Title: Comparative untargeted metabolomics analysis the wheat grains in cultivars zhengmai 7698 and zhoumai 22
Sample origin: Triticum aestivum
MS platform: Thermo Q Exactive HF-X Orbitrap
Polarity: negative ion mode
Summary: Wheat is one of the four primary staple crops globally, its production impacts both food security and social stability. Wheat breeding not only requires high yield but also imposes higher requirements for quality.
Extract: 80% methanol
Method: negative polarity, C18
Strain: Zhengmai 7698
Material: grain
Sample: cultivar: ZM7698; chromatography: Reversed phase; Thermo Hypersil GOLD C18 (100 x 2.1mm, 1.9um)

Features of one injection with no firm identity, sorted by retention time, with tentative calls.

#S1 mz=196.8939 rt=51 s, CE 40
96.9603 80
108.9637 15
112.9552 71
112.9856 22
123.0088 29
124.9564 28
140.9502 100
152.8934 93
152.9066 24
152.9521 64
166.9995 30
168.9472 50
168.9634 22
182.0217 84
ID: Reads as inorganic or metal-containing ion. The spectrum may be mixed.

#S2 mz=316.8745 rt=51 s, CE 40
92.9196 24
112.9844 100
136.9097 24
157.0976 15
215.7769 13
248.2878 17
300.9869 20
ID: Reads as inorganic or metal-containing ion. The spectrum may be mixed.

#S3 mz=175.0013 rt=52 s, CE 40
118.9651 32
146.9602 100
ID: Reads as inorganic or metal-containing ion. The spectrum may be mixed.

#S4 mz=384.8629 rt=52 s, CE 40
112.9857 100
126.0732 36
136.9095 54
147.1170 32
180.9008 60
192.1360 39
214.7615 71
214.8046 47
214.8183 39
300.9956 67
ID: Reads as inorganic or metal-containing ion. The spectrum may be mixed.

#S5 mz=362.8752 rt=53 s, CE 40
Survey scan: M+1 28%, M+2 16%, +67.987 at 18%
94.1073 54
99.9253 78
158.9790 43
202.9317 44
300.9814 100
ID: Reads as inorganic or metal-containing ion.

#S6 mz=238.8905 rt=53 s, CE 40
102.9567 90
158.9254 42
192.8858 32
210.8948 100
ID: Reads as inorganic or metal-containing ion. The spectrum may be mixed.

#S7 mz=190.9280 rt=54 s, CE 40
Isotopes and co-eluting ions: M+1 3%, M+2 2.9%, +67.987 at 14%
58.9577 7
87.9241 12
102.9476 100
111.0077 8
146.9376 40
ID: Reads as inorganic or metal-containing ion.

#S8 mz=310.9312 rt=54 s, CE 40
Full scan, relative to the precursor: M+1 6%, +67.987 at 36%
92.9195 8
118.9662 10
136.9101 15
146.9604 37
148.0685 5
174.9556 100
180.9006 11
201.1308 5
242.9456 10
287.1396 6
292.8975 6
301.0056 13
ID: Reads as inorganic or metal-containing ion.

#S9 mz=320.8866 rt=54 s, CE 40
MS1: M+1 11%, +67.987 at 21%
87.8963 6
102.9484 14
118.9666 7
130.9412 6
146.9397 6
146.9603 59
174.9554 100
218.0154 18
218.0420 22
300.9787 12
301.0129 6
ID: Reads as inorganic or metal-containing ion.

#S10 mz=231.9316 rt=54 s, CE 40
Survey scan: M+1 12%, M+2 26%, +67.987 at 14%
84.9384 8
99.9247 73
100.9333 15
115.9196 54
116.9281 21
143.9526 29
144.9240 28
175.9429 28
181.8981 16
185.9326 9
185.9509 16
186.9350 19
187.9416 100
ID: Reads as inorganic or metal-containing ion.

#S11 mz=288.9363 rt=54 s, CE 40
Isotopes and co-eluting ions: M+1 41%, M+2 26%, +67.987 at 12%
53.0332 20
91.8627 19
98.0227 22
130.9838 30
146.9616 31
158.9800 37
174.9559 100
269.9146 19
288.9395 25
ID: Reads as inorganic or metal-containing ion.

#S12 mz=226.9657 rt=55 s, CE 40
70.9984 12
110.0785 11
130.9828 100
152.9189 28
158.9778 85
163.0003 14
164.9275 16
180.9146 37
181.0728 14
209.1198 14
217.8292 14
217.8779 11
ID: Reads as inorganic or metal-containing ion. The spectrum may be mixed.

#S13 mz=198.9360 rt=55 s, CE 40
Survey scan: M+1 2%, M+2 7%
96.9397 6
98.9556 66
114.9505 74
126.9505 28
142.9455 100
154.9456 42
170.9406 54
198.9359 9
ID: Reads as inorganic or metal-containing ion.

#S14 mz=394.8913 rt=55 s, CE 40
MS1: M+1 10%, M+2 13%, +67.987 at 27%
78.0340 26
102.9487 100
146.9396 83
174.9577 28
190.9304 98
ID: Reads as inorganic or metal-containing ion.

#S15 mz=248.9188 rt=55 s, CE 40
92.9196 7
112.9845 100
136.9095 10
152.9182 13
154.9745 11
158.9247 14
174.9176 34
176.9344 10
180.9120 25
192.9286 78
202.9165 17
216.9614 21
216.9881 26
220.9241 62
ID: Reads as inorganic or metal-containing ion. The spectrum may be mixed.

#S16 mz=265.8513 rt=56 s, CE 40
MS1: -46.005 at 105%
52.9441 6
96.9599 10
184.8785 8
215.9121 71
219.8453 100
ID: Reads as inorganic or metal-containing ion.

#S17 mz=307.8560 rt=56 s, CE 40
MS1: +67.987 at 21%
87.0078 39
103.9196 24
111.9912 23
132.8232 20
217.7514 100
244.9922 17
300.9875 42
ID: Tentative composition C7H4Br2NO3-. A better scan would help confirm this. Much of the strong signal is not assigned to this ion.

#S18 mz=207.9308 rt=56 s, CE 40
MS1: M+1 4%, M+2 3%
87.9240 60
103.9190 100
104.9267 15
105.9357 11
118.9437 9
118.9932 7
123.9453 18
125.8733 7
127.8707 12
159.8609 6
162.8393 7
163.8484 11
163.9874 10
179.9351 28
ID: Reads as inorganic or metal-containing ion.

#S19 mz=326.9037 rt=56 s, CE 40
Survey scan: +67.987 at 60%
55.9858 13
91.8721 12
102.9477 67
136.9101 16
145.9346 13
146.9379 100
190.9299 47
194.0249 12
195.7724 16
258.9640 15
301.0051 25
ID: Reads as inorganic or metal-containing ion.

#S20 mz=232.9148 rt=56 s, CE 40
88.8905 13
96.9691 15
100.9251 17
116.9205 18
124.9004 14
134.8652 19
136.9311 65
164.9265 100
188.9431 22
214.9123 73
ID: Reads as inorganic or metal-containing ion. The spectrum may be mixed.

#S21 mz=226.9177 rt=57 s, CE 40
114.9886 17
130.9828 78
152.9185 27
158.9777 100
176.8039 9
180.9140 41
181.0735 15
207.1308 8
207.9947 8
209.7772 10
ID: Reads as inorganic or metal-containing ion. The spectrum may be mixed.

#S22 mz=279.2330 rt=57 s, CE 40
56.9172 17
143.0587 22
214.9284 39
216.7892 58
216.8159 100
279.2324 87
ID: Tentative composition C18H31O2-. Much of the strong signal is not assigned to this ion. The spectrum may be mixed.

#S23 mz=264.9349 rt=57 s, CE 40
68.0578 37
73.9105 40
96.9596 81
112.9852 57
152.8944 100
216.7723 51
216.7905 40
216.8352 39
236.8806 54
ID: Reads as inorganic or metal-containing ion. The spectrum may be mixed.

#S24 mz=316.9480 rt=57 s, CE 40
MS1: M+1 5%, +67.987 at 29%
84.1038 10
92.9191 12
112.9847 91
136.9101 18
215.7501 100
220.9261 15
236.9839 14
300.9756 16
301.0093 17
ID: Reads as inorganic or metal-containing ion.

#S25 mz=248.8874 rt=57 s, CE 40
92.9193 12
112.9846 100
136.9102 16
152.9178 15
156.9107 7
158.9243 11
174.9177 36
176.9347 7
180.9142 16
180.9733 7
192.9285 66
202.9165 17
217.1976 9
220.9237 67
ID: Reads as inorganic or metal-containing ion. The spectrum may be mixed.

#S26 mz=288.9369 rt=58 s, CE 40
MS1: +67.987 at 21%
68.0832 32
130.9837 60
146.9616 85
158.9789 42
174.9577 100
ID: Reads as inorganic or metal-containing ion.

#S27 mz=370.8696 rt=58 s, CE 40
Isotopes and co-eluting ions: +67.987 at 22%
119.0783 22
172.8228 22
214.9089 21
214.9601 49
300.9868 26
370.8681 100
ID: Reads as inorganic or metal-containing ion.

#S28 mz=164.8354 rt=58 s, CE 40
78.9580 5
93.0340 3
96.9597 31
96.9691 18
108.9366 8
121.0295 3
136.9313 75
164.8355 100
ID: Reads as inorganic or metal-containing ion. The spectrum may be mixed.

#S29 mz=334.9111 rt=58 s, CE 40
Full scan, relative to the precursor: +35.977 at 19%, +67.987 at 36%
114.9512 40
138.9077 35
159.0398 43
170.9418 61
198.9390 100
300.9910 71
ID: Reads as inorganic or metal-containing ion.
